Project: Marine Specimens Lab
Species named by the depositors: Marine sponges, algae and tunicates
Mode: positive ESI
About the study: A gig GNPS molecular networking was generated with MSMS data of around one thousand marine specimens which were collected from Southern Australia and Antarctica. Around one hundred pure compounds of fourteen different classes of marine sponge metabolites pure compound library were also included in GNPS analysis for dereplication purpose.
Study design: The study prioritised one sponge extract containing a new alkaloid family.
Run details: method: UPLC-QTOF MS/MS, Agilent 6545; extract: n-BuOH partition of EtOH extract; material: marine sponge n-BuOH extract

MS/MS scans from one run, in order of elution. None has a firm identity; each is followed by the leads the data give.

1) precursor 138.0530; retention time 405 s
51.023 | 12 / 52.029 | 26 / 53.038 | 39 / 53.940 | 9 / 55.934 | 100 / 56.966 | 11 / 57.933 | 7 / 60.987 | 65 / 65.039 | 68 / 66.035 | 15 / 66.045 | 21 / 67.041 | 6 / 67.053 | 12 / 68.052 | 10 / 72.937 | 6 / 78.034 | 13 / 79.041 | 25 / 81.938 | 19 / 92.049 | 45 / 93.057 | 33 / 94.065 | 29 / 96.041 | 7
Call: Small ions: 92.049 C6H6N+, 66.035 C4H4N+, 65.039 C5H5+.

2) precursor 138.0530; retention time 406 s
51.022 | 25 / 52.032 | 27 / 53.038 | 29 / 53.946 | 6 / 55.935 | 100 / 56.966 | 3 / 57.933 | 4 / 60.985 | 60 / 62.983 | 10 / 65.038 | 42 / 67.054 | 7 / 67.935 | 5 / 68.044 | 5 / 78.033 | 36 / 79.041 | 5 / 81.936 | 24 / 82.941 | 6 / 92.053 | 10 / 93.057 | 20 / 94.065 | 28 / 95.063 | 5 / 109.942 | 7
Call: The ion is C7H8NO2+. Class: Pyridines and derivatives. (p = 1.00).
Peak assignments: 51.022 = C4H3+ (C3H5NO2 lost); 53.038 = C4H5+ (C3H3NO2 lost); 65.038 = C5H5+ (C2H3NO2 lost); 67.054 = C5H7+ (C2HNO2 lost); 78.033 = C5H4N+ (C2H4O2 lost); 94.065 = C6H8N+ (CO2 lost)

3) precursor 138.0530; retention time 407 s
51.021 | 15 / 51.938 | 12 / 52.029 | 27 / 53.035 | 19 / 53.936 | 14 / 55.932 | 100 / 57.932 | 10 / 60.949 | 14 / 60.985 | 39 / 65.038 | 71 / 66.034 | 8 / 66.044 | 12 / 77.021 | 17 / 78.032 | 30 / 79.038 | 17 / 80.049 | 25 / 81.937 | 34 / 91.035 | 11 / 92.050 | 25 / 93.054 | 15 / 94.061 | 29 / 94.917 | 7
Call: Precursor loses C2H4O2 to 78.032. Small ions: 93.054 C3H9O3+, 79.038 C2H7O3+, 66.034 C4H4N+.

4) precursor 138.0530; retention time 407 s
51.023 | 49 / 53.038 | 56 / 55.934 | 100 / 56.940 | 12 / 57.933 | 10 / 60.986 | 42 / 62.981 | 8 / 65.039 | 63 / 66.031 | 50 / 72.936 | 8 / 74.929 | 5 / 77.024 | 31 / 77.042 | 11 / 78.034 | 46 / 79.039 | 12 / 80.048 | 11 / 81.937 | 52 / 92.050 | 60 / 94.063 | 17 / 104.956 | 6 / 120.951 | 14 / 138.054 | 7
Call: Best ion formula, uncertain: C7H8NO2+. Much of the strong signal is not assigned to this ion.

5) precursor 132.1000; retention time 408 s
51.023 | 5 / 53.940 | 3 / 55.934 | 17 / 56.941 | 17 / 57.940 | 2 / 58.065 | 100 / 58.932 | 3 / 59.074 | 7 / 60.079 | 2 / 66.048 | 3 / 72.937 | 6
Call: C6H14NO2+; most likely C6H13NO2 as [M+H]+. No structure assigned. Class: Carboxylic acids and derivatives. (p = 0.73).
Peak assignments: 51.023 = C4H3+ (C2H11NO2 lost); 58.065 = C3H8N+ (C3H6O2 lost)

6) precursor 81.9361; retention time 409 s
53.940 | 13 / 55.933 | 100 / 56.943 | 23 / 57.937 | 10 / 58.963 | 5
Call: Reads as inorganic or metal-containing ion. (p = 0.80)

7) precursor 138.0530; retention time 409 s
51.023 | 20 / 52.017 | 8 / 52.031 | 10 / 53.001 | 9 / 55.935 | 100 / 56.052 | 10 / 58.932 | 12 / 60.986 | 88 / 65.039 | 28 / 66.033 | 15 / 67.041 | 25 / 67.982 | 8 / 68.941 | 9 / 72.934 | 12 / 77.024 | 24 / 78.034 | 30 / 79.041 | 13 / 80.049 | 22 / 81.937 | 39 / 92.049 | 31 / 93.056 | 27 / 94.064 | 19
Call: The ion is C7H8NO2+. Much of the strong signal is not assigned to this ion.

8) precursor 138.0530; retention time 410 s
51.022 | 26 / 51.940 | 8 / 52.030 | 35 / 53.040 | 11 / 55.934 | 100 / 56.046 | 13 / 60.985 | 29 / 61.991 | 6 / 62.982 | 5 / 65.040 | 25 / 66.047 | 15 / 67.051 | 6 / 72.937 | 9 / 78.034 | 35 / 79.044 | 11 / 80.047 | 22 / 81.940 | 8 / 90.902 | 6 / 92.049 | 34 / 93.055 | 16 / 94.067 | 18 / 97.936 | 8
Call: Small ions: 92.049 C6H6N+, 53.040 C4H5+.

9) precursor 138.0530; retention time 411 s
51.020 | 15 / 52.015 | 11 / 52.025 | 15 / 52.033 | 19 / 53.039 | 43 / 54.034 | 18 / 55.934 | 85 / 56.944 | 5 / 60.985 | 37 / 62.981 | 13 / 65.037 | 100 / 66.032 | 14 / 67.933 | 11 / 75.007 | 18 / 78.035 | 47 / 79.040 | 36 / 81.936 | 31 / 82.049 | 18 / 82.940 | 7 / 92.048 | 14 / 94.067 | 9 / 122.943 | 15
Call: Precursor loses CH2O2 to 92.048. Small ions: 54.034 C3H4N+, 53.039 C4H5+.

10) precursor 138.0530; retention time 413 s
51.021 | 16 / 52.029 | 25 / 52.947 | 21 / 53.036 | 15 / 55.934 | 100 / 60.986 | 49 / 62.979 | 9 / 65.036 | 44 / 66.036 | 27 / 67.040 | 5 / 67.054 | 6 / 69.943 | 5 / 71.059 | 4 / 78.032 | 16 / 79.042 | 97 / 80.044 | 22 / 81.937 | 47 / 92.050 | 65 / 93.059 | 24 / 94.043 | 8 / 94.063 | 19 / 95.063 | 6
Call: Precursor loses CO2 to 94.063, C2H4O2 to 78.032.

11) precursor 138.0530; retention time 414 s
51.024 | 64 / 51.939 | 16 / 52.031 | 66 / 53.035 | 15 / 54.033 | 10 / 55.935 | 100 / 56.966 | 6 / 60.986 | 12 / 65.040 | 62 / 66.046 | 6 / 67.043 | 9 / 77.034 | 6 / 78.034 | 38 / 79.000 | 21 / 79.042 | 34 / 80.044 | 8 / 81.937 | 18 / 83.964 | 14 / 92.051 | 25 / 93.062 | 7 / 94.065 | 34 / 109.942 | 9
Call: The ion is C7H8NO2+. Class: Pyridines and derivatives. (p = 1.00).
Peak assignments: 51.024 = C4H3+ (C3H5NO2 lost); 65.040 = C5H5+ (C2H3NO2 lost); 78.034 = C5H4N+ (C2H4O2 lost); 94.065 = C6H8N+ (CO2 lost)

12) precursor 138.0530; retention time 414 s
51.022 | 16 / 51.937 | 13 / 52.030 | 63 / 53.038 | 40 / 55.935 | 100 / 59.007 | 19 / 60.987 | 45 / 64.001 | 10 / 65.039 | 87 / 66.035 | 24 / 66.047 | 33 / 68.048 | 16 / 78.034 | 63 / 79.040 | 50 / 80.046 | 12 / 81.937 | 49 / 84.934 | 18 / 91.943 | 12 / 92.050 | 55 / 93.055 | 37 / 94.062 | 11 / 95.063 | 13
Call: The ion is C7H8NO2+. Class: Pyridines and derivatives. (p = 1.00).
Peak assignments: 51.022 = C4H3+ (C3H5NO2 lost); 53.038 = C4H5+ (C3H3NO2 lost); 65.039 = C5H5+ (C2H3NO2 lost); 66.035 = C4H4N+ (C3H4O2 lost); 68.048 = C4H6N+ (C3H2O2 lost); 78.034 = C5H4N+ (C2H4O2 lost); 92.050 = C6H6N+ (CH2O2 lost)

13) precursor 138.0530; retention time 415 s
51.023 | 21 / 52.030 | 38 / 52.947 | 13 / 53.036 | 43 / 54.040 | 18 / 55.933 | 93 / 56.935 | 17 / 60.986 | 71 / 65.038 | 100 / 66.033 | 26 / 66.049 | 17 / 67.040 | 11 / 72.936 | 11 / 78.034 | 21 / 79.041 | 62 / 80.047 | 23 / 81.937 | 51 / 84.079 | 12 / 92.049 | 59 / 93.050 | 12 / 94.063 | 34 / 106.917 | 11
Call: Precursor loses CO2 to 94.063, CH2O2 to 92.049.

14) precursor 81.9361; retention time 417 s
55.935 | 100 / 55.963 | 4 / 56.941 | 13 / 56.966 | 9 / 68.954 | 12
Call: Reads as inorganic or metal-containing ion. (p = 0.80)

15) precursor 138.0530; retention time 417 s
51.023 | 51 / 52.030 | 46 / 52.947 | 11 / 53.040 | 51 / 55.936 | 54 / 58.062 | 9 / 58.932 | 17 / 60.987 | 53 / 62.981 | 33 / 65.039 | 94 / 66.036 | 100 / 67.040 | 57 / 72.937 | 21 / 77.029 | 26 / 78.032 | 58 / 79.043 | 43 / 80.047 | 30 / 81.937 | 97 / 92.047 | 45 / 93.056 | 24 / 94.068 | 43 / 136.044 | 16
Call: Precursor loses CH2O2 to 92.047, C2H4O2 to 78.032.

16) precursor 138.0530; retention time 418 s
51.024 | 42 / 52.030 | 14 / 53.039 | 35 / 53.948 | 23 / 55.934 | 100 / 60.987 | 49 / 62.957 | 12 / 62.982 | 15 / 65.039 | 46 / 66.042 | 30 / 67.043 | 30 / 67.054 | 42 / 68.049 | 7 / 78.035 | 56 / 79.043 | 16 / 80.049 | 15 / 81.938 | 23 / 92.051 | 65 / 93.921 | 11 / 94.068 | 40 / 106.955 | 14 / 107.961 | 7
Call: The ion is C7H8NO2+. Much of the strong signal is not assigned to this ion.

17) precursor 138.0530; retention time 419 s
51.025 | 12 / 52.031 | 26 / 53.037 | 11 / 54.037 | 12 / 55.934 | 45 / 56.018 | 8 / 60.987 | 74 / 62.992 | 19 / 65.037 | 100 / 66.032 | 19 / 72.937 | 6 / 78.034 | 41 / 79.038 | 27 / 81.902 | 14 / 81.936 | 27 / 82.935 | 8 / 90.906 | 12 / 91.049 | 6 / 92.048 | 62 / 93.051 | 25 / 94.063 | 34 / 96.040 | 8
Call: Precursor loses CO2 to 94.063, CH2O2 to 92.048. Small ions: 79.038 C2H7O3+.
